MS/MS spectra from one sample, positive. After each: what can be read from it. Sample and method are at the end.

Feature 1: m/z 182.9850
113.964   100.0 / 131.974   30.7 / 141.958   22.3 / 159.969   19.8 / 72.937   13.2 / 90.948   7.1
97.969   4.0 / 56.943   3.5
Reads as inorganic or metal-containing ion. Estimated probability 0.80. It comes off at 5 s.

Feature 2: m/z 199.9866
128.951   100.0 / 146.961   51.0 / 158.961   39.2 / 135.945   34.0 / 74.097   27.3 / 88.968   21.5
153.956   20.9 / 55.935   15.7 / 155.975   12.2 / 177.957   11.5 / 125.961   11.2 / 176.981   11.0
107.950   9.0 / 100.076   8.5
Reads as inorganic or metal-containing ion. Estimated probability 0.80. It comes off at 5 s.

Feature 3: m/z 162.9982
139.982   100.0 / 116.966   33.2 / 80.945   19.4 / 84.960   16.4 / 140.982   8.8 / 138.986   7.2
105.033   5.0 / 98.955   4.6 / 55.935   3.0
Reads as inorganic or metal-containing ion. Estimated probability 0.80. It comes off at 5 s.

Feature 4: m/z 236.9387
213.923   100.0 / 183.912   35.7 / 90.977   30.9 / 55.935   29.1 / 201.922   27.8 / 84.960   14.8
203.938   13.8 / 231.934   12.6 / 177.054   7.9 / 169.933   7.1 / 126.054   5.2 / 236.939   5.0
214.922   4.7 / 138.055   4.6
Reads as inorganic or metal-containing ion. Estimated probability 0.80. It comes off at 5 s.

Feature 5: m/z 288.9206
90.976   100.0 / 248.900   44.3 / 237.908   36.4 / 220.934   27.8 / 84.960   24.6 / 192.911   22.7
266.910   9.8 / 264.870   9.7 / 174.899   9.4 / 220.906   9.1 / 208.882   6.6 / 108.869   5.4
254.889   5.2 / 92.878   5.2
Reads as inorganic or metal-containing ion. Estimated probability 0.80. It comes off at 5 s.

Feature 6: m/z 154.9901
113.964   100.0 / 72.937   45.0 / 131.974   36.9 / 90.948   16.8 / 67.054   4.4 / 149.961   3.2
Reads as inorganic or metal-containing ion. Estimated probability 0.80. It comes off at 6 s.

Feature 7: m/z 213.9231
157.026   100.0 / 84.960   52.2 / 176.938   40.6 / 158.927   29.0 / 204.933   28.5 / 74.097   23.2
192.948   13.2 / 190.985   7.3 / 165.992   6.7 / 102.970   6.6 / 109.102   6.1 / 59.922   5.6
Reads as inorganic or metal-containing ion. Estimated probability 0.80. It comes off at 6 s.

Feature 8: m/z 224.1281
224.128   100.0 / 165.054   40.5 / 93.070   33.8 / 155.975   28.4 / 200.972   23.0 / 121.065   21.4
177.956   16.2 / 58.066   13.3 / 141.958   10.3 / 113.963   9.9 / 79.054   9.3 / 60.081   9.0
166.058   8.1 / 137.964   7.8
Ion formula C12H18NO3+; adduct and structure open. It comes off at 7 s.

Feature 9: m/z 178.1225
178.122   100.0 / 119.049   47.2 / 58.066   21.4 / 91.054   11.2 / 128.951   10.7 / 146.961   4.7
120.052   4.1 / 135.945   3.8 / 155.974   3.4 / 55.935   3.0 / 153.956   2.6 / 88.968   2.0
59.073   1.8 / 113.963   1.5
[M]+ of C11H16NO, probably trimethyl(phenacyl)azanium, C[N+](C)(C)CC(=O)c1ccccc1. Estimated probability 0.75. It comes off at 14 s.
Possible structures for C11H16NO [M]+ (probability): trimethyl(phenacyl)azanium, C[N+](C)(C)CC(=O)c1ccccc1 75%; not listed 25%
Peak formulas, by exact mass: 178.122: C11H16NO+ (precursor); 119.049: C8H7O+ from *CC(=O)c1ccccc1; 91.054: C7H7+; 58.066: C3H8N+ dimethyliminium

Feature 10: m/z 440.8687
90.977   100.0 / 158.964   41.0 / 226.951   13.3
Reads as inorganic or metal-containing ion. Estimated probability 0.80. It comes off at 16 s.

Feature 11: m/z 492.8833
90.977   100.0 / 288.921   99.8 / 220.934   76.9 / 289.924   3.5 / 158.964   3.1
Reads as inorganic or metal-containing ion. Estimated probability 0.80. It comes off at 16 s.

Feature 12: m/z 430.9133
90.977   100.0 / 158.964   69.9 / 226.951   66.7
Reads as inorganic or metal-containing ion. Estimated probability 0.80. It comes off at 16 s.

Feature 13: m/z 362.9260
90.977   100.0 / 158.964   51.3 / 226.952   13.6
Probably not a sample metabolite as such: salt cluster ion, C5H5O10Na6+. Estimated probability 0.94. It comes off at 16 s.

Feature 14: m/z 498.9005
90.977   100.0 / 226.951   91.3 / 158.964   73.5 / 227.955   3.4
Probably not a sample metabolite as such: salt cluster ion, C7H3O10F6Na6+. Estimated probability 0.96. It comes off at 17 s.

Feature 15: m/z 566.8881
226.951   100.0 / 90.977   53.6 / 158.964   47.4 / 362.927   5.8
Reads as inorganic or metal-containing ion. Estimated probability 0.80. It comes off at 17 s.

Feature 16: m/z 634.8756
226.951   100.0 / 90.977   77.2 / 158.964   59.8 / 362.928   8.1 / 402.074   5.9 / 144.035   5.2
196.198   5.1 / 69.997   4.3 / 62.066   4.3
Reads as inorganic or metal-containing ion. Estimated probability 0.80. It comes off at 17 s.

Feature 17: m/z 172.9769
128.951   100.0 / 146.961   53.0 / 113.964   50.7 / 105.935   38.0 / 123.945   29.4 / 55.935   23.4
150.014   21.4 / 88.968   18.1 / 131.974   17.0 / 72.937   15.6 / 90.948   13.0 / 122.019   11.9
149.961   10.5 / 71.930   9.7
Reads as inorganic or metal-containing ion. Estimated probability 0.80. It comes off at 18 s.

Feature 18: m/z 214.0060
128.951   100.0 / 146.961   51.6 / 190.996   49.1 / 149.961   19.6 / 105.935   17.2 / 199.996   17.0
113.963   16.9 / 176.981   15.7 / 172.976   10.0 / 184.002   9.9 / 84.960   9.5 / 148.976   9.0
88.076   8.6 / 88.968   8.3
Reads as inorganic or metal-containing ion. Estimated probability 0.80. It comes off at 18 s.

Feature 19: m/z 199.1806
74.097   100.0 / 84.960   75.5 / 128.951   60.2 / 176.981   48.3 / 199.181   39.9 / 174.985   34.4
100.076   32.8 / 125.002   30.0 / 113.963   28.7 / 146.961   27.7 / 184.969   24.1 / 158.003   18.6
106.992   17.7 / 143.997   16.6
Ion C11H23N2O+, likely [M+H]+ of C11H22N2O; structure open. Some main peaks are unassigned, so the spectrum may be mixed. It comes off at 19 s.

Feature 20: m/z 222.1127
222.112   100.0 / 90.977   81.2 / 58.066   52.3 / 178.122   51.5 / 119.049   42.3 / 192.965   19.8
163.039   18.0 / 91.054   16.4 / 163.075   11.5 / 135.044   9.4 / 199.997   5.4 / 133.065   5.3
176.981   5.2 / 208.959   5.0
Ion formula C12H16NO3+; adduct and structure open. A better scan would help confirm this. Estimated probability 0.94. It comes off at 19 s.
Possible structures for C12H16NO3 [M]+ (probability): C[N+](C)(C)CC(=O)c1ccc(C(=O)O)cc1 (in silico) 8%; C[N+](C)(C)C(C(=O)O)C(=O)c1ccccc1 (in silico) 5%; not listed 87%
Peak formulas, by exact mass: 222.112: C12H16NO3+ (precursor); 178.122: C11H16NO+; 163.075: C10H11O2+; 163.039: C9H7O3+; 135.044: C8H7O2+; 133.065: C9H9O+; 119.049: C8H7O+; 91.054: C7H7+; 58.066: C3H8N+

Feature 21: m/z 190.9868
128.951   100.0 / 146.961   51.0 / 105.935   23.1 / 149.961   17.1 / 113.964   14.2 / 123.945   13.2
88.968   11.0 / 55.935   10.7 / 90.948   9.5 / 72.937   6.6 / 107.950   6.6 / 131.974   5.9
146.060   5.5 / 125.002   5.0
Reads as inorganic or metal-containing ion. Estimated probability 0.80. It comes off at 21 s.

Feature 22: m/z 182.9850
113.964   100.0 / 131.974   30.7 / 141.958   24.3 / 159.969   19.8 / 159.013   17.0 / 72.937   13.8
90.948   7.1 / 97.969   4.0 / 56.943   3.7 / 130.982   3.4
Reads as inorganic or metal-containing ion. Estimated probability 0.80. It comes off at 25 s.

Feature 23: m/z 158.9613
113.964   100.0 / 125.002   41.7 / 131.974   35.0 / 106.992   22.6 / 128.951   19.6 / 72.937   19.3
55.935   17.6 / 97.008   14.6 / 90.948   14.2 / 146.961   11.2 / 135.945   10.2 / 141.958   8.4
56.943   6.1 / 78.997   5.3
Reads as inorganic or metal-containing ion. Estimated probability 0.80. It comes off at 25 s.

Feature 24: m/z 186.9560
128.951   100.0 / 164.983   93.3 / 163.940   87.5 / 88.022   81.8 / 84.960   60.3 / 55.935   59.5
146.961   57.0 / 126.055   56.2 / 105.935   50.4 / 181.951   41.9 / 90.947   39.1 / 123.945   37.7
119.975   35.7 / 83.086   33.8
Reads as inorganic or metal-containing ion. Estimated probability 0.80. It comes off at 26 s.

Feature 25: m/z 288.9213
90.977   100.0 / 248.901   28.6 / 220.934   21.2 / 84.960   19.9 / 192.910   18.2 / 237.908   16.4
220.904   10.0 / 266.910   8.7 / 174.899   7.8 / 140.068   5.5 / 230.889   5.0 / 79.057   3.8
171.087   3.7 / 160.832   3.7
Reads as inorganic or metal-containing ion. Estimated probability 0.80. It comes off at 26 s.

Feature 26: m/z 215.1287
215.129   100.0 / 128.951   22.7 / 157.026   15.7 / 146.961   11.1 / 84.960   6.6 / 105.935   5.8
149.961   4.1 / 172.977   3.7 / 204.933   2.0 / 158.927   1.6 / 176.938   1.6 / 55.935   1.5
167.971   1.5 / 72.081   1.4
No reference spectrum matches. No confident formula. It comes off at 27 s.

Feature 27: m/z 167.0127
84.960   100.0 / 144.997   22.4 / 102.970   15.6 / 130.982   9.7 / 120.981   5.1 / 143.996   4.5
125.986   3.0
Reads as inorganic or metal-containing ion. Estimated probability 0.80. It comes off at 28 s.

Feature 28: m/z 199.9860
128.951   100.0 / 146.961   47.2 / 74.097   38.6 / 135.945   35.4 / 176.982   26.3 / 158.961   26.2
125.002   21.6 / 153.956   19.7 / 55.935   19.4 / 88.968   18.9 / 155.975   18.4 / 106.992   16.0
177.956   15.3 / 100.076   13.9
Reads as inorganic or metal-containing ion. Estimated probability 0.80. It comes off at 28 s.

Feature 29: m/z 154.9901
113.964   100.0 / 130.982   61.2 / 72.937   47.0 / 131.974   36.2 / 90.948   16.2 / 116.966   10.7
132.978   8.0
Reads as inorganic or metal-containing ion. Estimated probability 0.80. It comes off at 30 s.

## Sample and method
MS platform: Q Exactive
Study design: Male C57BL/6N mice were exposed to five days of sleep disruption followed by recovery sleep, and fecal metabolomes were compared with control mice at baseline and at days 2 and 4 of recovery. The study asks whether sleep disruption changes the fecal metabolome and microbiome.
Sample: method: C18 UHPLC, Q Exactive, positive mode; run type: blank
Title: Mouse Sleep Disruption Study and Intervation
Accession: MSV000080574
